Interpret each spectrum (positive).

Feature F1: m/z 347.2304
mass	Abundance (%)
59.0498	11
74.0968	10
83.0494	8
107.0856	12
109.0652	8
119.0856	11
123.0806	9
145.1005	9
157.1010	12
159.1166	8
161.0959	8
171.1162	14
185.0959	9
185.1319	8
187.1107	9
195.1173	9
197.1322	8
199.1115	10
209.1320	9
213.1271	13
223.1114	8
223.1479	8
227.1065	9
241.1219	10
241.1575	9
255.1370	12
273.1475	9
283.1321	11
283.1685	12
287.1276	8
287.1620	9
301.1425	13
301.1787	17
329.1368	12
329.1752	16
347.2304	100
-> Tentative composition C18H32N2NaO3+. Another ion of the same compound would help confirm this. Retention 6.4 min.
Peak assignments: 59.0498 = C3H7O+; 74.0968 = C4H12N+; 83.0494 = C5H7O+; 107.0856 = C8H11+; 109.0652 = C7H9O+; 119.0856 = C9H11+; 123.0806 = C8H11O+; 157.1010 = C12H13+; 159.1166 = C12H15+; 161.0959 = C11H13O+; 185.0959 = C13H13O+; 187.1107 = C11H16NaO+; 195.1173 = C15H15+; 197.1322 = C15H17+; 213.1271 = C15H17O+; 223.1479 = C17H19+; 241.1575 = C15H22NaO+; 273.1475 = C15H22NaO3+; 287.1620 = C16H24NaO3+; 301.1787 = C17H26NaO3+; 347.2304 = C18H32N2NaO3+ precursor

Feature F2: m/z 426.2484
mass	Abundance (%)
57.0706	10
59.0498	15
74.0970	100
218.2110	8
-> Tentative composition C22H36NO7+. A better scan would help confirm this. Retention 6.1 min.
Peak assignments: 57.0706 = C4H9+; 59.0498 = C3H7O+; 74.0970 = C4H12N+

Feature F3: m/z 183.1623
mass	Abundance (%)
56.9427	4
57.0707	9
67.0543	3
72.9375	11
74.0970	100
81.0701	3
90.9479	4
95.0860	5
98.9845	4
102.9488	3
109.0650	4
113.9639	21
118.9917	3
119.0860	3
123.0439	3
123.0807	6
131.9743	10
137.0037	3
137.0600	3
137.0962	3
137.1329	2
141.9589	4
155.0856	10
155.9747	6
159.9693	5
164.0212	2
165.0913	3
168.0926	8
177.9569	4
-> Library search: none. No confident formula. Fragments with one fitting formula: 74.0970 C4H12N+. Retention 6.2 min.

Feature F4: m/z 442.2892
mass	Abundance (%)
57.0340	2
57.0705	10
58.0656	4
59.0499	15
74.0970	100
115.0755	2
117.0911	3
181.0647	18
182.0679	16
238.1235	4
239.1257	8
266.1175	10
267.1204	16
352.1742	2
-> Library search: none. No confident formula. Fragments with one fitting formula: 74.0970 C4H12N+, 57.0705 C4H9+. Retention 6.1 min.

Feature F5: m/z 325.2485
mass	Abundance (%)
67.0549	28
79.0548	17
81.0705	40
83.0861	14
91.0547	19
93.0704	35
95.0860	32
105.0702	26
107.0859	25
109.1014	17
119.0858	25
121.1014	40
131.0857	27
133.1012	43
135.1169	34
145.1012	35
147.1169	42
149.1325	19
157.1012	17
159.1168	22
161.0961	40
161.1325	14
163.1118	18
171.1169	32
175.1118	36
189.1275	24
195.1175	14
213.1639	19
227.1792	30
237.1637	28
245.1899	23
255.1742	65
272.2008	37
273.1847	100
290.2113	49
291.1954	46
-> The ion is C18H33N2O3+. A better scan would help confirm this. Retention 6.4 min.
Peak assignments: 67.0549 = C5H7+; 79.0548 = C6H7+; 81.0705 = C6H9+; 83.0861 = C6H11+; 91.0547 = C7H7+; 93.0704 = C7H9+; 95.0860 = C7H11+; 105.0702 = C8H9+; 107.0859 = C8H11+; 109.1014 = C8H13+; 119.0858 = C9H11+; 121.1014 = C9H13+; 131.0857 = C10H11+; 133.1012 = C10H13+; 135.1169 = C10H15+; 145.1012 = C11H13+; 147.1169 = C11H15+; 149.1325 = C11H17+; 157.1012 = C12H13+; 159.1168 = C12H15+; 161.0961 = C11H13O+; 161.1325 = C12H17+; 163.1118 = C11H15O+; 171.1169 = C13H15+; 175.1118 = C12H15O+; 213.1639 = C16H21+; 227.1792 = C17H23+; 245.1899 = C17H25O+; 272.2008 = C18H26NO+; 290.2113 = C18H28NO2+

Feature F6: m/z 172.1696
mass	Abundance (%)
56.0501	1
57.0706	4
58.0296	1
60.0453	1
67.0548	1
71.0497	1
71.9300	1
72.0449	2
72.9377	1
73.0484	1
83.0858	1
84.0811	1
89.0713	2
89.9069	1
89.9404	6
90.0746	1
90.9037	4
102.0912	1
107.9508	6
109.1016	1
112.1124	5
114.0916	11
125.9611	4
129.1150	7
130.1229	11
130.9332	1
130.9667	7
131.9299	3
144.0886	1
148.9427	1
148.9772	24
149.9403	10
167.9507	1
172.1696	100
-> The ion is C10H22NO+. Retention 6.3 min.

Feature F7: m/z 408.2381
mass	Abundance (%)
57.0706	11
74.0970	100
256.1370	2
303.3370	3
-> Tentative composition C22H34NO6+. Retention 6.4 min.
Peak assignments: 57.0706 = C4H9+; 74.0970 = C4H12N+

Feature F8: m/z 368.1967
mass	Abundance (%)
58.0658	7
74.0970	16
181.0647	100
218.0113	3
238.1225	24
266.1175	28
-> Tentative composition C21H26N3O3+. Retention 6.1 min.
Peak assignments: 58.0658 = C3H8N+; 74.0970 = C4H12N+; 181.0647 = C13H9O+; 238.1225 = C16H16NO+; 266.1175 = C17H16NO2+

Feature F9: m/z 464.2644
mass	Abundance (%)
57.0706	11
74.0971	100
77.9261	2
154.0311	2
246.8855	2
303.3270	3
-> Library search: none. Formula candidates: C25H38NO7+, score 0.38. Fragments with one fitting formula: 74.0971 C4H12N+. Retention 6.4 min.

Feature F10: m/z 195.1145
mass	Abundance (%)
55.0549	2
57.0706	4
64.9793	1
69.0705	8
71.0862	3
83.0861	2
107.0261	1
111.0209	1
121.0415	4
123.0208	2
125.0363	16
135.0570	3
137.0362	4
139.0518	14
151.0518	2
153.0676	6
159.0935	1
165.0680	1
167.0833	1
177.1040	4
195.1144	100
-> Tentatively Octylphosphonic acid, CCCCCCCCP(=O)(O)O or a related isomer (C8H19O3P, [M+H]+). Retention 6.3 min.
Peak assignments: 55.0549 = C4H7+; 57.0706 = C4H9+; 69.0705 = C5H9+; 71.0862 = C5H11+; 83.0861 = C6H11+; 111.0209 = C2H8O3P+; 123.0208 = C3H8O3P+; 125.0363 = C3H10O3P+; 137.0362 = C4H10O3P+; 139.0518 = C4H12O3P+; 151.0518 = C5H12O3P+; 153.0676 = C5H14O3P+; 165.0680 = C6H14O3P+; 167.0833 = C6H16O3P+; 195.1144 = C8H20O3P+ precursor
Ranked candidates for C8H19O3P [M+H]+: Octylphosphonic acid, CCCCCCCCP(=O)(O)O 0.41; something else 0.59

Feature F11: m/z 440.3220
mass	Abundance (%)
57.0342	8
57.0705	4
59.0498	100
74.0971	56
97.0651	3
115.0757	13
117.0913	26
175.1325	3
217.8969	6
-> Tentative composition C21H46NO8+. Retention 6.4 min.
Peak assignments: 57.0342 = C3H5O+; 57.0705 = C4H9+; 59.0498 = C3H7O+; 115.0757 = C6H11O2+; 117.0913 = C6H13O2+

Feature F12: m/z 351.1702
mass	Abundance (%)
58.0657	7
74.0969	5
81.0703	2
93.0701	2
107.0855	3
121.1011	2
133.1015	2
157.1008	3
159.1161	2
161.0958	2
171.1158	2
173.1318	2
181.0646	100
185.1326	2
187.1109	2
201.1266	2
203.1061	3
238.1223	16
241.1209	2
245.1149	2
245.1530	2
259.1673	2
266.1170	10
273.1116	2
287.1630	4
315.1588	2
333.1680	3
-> Tentative composition C21H23N2O3+. Retention 6.1 min.
Peak assignments: 58.0657 = C3H8N+; 74.0969 = C4H12N+; 181.0646 = C13H9O+

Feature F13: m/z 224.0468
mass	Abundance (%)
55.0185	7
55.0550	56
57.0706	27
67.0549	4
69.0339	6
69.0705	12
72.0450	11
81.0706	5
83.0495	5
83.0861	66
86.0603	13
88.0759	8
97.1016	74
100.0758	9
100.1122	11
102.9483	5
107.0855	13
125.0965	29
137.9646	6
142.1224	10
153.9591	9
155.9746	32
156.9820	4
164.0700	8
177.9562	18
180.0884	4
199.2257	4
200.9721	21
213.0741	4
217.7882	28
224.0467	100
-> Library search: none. No confident formula. Fragments with one fitting formula: 107.0855 C8H11+, 86.0603 C4H8NO+, 83.0495 C5H7O+, 72.0450 C3H6NO+, 69.0705 C5H9+, 69.0339 C4H5O+, 67.0549 C5H7+. Retention 6.3 min.

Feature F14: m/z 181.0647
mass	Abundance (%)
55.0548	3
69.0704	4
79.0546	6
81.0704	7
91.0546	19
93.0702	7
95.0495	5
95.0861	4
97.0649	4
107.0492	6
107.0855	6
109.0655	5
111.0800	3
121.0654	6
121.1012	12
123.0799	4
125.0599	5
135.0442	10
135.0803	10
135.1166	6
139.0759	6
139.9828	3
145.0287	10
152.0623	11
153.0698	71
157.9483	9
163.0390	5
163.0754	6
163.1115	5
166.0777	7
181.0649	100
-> The ion is C13H9O+. Retention 6.1 min.

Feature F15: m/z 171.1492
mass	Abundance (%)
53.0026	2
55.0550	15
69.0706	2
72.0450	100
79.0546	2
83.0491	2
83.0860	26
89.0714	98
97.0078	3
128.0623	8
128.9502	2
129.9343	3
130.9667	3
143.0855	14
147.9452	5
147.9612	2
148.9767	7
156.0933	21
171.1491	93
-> Tentatively 3-Cyclohexyl-1,1-dimethylurea, CN(C)C(=O)NC1CCCCC1 (C9H18N2O, [M+H]+). Retention 6.3 min.
Peak assignments: 55.0550 = C4H7+; 72.0450 = C3H6NO+; 83.0860 = C6H11+; 89.0714 = C3H9N2O+; 171.1491 = C9H19N2O+ precursor
Ranked candidates for C9H18N2O [M+H]+: 3-Cyclohexyl-1,1-dimethylurea, CN(C)C(=O)NC1CCCCC1 0.55; something else 0.45

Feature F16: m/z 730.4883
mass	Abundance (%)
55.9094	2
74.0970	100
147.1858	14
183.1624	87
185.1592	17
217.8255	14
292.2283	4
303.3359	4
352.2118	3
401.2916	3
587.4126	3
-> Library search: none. Formula candidates: C42H68NO9+, score 0.38. Fragments with one fitting formula: 74.0970 C4H12N+. Retention 6.2 min.

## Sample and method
Source given for the study: environmental samples
Mass spectrometer: Q Exactive
Study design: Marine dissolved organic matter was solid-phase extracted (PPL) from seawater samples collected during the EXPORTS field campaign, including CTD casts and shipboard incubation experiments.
This injection: method: LC-MS/MS positive mode, Q Exactive; material: seawater dissolved organic matter (PPL extract); setting: CTD cast seawater
Study: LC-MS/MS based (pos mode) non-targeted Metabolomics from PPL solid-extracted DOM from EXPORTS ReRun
Tags: dom, EXPORTS, Marine Metabolomics
